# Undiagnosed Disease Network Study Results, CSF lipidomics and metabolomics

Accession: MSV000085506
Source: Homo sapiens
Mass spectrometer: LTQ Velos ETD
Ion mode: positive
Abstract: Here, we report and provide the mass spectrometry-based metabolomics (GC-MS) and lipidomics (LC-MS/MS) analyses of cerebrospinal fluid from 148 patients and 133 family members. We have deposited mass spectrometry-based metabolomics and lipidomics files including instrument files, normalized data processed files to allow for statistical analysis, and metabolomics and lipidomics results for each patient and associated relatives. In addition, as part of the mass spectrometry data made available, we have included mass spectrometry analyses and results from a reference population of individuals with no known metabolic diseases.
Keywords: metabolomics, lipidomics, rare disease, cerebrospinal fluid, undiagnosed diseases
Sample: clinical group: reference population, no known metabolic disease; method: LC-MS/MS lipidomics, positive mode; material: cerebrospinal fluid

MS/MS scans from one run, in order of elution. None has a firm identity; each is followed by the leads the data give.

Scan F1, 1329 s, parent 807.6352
146.982 115 C2H5NaO4P+ / 624.570 999 / 748.562 304 C42H80NNaO6P+
Result: A weak lead: SM 40:2;O2, C45H89N2O6P, [M+Na]+. Estimated probability 0.51.

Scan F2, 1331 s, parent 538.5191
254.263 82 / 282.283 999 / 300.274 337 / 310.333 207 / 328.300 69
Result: Tentative composition C34H68NO3+. Some main peaks are unassigned, so the spectrum may be mixed.

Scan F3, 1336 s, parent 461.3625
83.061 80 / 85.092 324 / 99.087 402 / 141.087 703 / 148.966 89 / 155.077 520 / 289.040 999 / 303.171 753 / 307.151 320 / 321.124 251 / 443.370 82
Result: Tentative composition C29H49O4+. A better scan would help confirm this. Some main peaks are unassigned, so the spectrum may be mixed.

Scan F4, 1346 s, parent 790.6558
250.254 121 C17H32N+ / 262.254 999 C18H32N+ / 263.257 68 / 264.269 146 C18H34N+ / 280.264 125 C18H34NO+ / 612.609 46 C42H78NO+
Result: A weak lead: HexCer 42:3;O2, C48H89NO8, [M+H-H2O]+. Estimated probability 0.57.

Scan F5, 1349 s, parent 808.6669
184.011 40 / 628.596 194 / 646.692 97 C44H88NO+ / 749.564 237 / 790.634 999 / 808.656 255
Result: The ion is C48H90NO8+. A better scan would help confirm this. Estimated probability 0.90.

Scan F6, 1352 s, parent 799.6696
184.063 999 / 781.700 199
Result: Likely the lipid SM 41:2;O2 (C46H91N2O6P, [M+H]+). A better scan would help confirm this. Estimated probability 0.72.

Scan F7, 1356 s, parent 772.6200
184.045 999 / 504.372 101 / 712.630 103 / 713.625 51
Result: The ion is C44H87NO7P+. A better scan would help confirm this.

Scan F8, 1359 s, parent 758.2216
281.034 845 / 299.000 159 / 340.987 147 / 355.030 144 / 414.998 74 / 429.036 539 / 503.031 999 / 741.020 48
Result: Reads as siloxane background ion. A better scan would help confirm this. Estimated probability 0.93.

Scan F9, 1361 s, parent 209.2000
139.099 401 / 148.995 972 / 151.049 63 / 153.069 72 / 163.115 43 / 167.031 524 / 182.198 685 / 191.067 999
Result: Tentative composition C13H25N2+. A better scan would help confirm this. Some main peaks are unassigned, so the spectrum may be mixed.

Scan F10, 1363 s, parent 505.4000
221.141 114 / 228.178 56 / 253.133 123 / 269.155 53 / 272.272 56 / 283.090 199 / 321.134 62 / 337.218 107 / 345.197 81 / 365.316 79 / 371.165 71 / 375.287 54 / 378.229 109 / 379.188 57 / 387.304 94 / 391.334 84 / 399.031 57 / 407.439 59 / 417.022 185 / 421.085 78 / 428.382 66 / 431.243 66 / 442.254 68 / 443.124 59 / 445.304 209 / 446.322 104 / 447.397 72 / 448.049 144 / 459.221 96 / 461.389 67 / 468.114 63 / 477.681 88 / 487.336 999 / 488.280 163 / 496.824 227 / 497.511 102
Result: Tentative composition C30H53N2O4+. A better scan would help confirm this.

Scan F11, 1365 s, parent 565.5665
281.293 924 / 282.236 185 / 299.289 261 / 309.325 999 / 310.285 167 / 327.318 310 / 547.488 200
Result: Tentative composition C36H73N2O2+.

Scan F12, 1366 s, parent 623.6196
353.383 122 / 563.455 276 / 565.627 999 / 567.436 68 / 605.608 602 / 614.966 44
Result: Reads as inorganic or metal-containing ion. Estimated probability 0.80.

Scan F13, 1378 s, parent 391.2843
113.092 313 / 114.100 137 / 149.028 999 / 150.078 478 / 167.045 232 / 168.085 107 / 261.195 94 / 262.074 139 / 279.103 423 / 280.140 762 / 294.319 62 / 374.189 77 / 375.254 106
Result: Tentative composition C24H39O4+. Some main peaks are unassigned, so the spectrum may be mixed.

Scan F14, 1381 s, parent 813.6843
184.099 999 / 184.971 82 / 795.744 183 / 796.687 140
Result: Lipid SM 42:2;O2 (C47H93N2O6P, [M+H]+); chains and positions are not fixed. A better scan would help confirm this. Estimated probability 0.91.

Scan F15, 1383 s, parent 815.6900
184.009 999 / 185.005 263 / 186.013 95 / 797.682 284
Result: Likely the lipid SM 42:2;O2 (C47H93N2O6P, [M+H]+). The selected precursor is its M+2 isotope peak. Estimated probability 0.76.
